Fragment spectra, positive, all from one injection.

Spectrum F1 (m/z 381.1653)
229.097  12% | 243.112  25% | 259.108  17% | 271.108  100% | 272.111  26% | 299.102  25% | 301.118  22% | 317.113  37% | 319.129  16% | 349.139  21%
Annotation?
Ion formula probably C18H25N2O7+. Confidence 0.59. Observed at 133 s.
Assigned peaks: 349.139: C17H21N2O6+ loss of CH4O | 319.129: C16H19N2O5+ loss of C2H6O2 | 317.113: C16H17N2O5+ loss of C2H8O2 | 301.118: C16H17N2O4+ loss of C2H8O3 | 299.102: C16H15N2O4+ loss of C2H10O3 | 271.108: C15H15N2O3+ | 259.108: C14H15N2O3+ | 243.112: C14H15N2O2+ | 229.097: C13H13N2O2+

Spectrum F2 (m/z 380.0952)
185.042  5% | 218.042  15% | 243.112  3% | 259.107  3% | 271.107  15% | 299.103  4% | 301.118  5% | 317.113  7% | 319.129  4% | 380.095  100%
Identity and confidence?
C15H19NNaO9+; most likely C15H19NO9 as [M+Na]+. No structure assigned. Observed at 122 s.

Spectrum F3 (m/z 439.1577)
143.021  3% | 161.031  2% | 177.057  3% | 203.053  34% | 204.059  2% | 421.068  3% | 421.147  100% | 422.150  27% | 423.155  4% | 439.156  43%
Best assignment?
C19H28NaO10+; most likely C19H28O10 as [M+Na]+. No structure assigned. Another ion of the same compound would help confirm this. Confidence 0.89. Observed at 123 s.
Assigned peaks: 439.156: C19H28NaO10+ (precursor) | 421.147: C19H26NaO9+ loss of H2O | 203.053: C6H12NaO6+

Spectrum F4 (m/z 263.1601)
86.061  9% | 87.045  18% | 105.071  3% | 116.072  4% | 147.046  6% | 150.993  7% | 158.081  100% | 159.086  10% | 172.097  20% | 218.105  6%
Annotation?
Ranked ion formulas (unconfirmed): C11H23N2O5+, score 0.28. Precursor loses C3H9NO2 to 172.097. By mass alone: 87.045 C4H7O2+. Observed at 120 s.

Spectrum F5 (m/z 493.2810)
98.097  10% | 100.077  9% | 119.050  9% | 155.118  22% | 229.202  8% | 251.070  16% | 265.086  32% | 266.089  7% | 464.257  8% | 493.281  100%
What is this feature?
[M+H]+ of C28H36N4O4; a weak lead is O=C1C2c3cc(ccc3OC2c2ccc(O)cc2)C2CC(O)=NCCCN1CCCCNCCCN2 or something close to it. Likely class: 2-arylbenzofuran flavonoids. Confidence 0.52. Observed at 117 s.
Candidates for C28H36N4O4 [M+H]+, with the chance of each: O=C1C2c3cc(ccc3OC2c2ccc(O)cc2)C2CC(O)=NCCCN1CCCCNCCCN2, p=0.37 | O=C1CC2NCCCCNCCCN(CCCN1)C(=O)C1c3cc2ccc3OC1c1ccc(O)cc1, p=0.08 | O=C1CC2NCCCNCCCCN(CCCN1)C(=O)C=Cc1ccc(O)c(c1)Oc1ccc2cc1, p=0.08 | O=C1CC2NCCCNCCCCN(CCCN1)C(=O)C1c3c(cccc32)OC1c1ccc(O)cc1, p=0.06 | other, p=0.41
Assigned peaks: 493.281: C28H37N4O4+ (precursor) | 464.257: C27H34N3O4+ loss of CH3N | 265.086: C17H13O3+ | 251.070: C16H11O3+ | 229.202: C11H25N4O+ | 155.118: C8H15N2O+ | 119.050: C8H7O+ | 98.097: C6H12N+

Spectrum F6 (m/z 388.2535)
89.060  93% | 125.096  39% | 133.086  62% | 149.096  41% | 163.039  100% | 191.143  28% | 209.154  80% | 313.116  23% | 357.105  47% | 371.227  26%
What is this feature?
Tentatively Octaethylene glycol, OCCOCCOCCOCCOCCOCCOCCOCCO (C16H34O9, [M+NH4]+). Confidence 0.58. Observed at 118 s.
Candidates for C16H34O9 [M+NH4]+, with the chance of each: Octaethylene glycol, OCCOCCOCCOCCOCCOCCOCCOCCO, p=0.58 | other, p=0.42
Assigned peaks: 371.227: C16H35O9+ loss of NH3 | 209.154: C13H21O2+ | 191.143: C13H19O+ | 163.039: C9H7O3+ | 149.096: C10H13O+ | 133.086: C6H13O3+ | 125.096: C8H13O+ | 89.060: C4H9O2+

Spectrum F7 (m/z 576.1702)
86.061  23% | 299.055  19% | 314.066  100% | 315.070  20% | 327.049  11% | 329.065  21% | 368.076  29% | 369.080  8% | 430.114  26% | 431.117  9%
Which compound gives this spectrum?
Ranked ion formulas (unconfirmed): C25H31NNaO13+, score 0.09. Precursor loses C6H10O4 to 430.114. By mass alone: 86.061 C4H8NO+. Observed at 123 s.

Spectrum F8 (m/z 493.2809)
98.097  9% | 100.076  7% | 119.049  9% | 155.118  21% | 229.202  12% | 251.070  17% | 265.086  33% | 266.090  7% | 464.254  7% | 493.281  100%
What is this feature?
[M+H]+ of C28H36N4O4; a weak lead is O=C1C2c3cc(ccc3OC2c2ccc(O)cc2)C2CC(O)=NCCCN1CCCCNCCCN2 or something close to it. Likely class: 2-arylbenzofuran flavonoids. Confidence 0.52. Observed at 124 s.
Candidates for C28H36N4O4 [M+H]+, with the chance of each: O=C1C2c3cc(ccc3OC2c2ccc(O)cc2)C2CC(O)=NCCCN1CCCCNCCCN2, p=0.35 | O=C1CC2NCCCNCCCCN(CCCN1)C(=O)C=Cc1ccc(O)c(c1)Oc1ccc2cc1, p=0.12 | O=C1CC2NCCCNCCCCN(CCCN1)C(=O)C1c3c(cccc32)OC1c1ccc(O)cc1, p=0.11 | O=C1CC2NCCCCNCCCN(CCCN1)C(=O)C1c3cc2ccc3OC1c1ccc(O)cc1, p=0.06 | other, p=0.36
Assigned peaks: 493.281: C28H37N4O4+ (precursor) | 464.254: C27H34N3O4+ loss of CH3N | 265.086: C17H13O3+ | 251.070: C16H11O3+ | 229.202: C11H25N4O+ | 155.118: C8H15N2O+ | 119.049: C8H7O+ | 100.076: C5H10NO+ | 98.097: C6H12N+

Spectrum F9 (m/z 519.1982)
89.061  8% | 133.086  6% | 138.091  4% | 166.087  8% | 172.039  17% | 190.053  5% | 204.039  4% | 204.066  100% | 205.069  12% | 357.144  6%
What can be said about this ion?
Ion formula probably C25H31N2O10+. Another ion of the same compound would help confirm this. Confidence 0.69. Observed at 127 s.
Assigned peaks: 357.144: C19H21N2O5+ | 204.066: C11H10NO3+ | 172.039: C10H6NO2+ | 166.087: C9H12NO2+ | 138.091: C8H12NO+ | 133.086: C6H13O3+

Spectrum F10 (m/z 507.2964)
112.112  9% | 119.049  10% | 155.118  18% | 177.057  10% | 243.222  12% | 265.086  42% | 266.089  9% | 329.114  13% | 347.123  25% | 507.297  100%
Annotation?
By mass alone: 112.112 C7H14N+. Observed at 128 s.

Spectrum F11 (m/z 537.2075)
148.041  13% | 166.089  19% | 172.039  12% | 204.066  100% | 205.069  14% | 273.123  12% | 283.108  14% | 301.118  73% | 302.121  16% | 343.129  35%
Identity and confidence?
Ion formula probably C25H33N2O11+. Confidence 0.70. Observed at 122 s.
Assigned peaks: 343.129: C18H19N2O5+ | 301.118: C16H17N2O4+ | 283.108: C16H15N2O3+ | 273.123: C15H17N2O3+ | 204.066: C11H10NO3+ | 172.039: C10H6NO2+

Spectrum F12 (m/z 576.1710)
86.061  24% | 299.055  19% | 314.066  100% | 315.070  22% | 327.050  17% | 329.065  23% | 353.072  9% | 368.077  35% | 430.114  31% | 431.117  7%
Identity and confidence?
Precursor loses C6H10O4 to 430.114. By mass alone: 86.061 C4H8NO+. Observed at 129 s.

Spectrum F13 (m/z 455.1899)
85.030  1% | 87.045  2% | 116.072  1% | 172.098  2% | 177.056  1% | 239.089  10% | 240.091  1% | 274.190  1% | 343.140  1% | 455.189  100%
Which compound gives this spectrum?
Ion formula probably C20H32NaO10+. Confidence 0.54. Observed at 132 s.
Assigned peaks: 455.189: C20H32NaO10+ (precursor) | 343.140: C16H23O8+ | 239.089: C10H16NaO5+ | 87.045: C4H7O2+

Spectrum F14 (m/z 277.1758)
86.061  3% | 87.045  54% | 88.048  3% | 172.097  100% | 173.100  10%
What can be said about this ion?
Ion formula probably C12H25N2O5+. Confidence 0.90. Observed at 122 s.
Assigned peaks: 172.097: C8H14NO3+ | 87.045: C4H7O2+

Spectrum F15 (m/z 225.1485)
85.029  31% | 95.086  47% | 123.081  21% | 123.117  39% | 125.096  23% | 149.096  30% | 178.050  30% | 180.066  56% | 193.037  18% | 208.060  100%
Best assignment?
C13H21O3+; most likely C13H20O3 as [M+H]+. No structure assigned. Observed at 118 s.

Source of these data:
Organism or sample type: Zea mays
Instrument: Q-Exactive
Run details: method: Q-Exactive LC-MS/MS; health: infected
Dataset: 3D-Maize I
